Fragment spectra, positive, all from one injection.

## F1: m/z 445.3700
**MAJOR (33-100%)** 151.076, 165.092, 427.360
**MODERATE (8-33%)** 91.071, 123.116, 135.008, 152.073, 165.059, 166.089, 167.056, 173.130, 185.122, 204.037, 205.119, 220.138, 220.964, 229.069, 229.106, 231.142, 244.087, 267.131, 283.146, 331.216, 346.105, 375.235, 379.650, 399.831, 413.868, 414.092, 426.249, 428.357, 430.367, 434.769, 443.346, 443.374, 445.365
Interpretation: Ion formula probably C29H49O3+. Much of the strong signal is not assigned to this ion. tR 605 s.

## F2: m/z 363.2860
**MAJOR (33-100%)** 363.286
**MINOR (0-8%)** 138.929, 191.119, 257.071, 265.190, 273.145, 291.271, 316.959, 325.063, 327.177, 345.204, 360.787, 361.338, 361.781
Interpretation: Ion formula C21H40NaO3+; adduct and structure open. Another ion of the same compound would help confirm this. tR 609 s.

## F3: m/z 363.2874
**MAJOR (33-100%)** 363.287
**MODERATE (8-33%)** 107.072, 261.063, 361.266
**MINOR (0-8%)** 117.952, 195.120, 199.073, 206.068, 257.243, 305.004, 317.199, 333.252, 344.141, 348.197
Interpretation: Ion formula C21H40NaO3+; adduct and structure open. Another ion of the same compound would help confirm this. tR 606 s.

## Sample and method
Source: Mus musculus
Instrument: Bruker impact HD (Q-TOF)
Time: embryonic day 17.5
Material: cecum
Data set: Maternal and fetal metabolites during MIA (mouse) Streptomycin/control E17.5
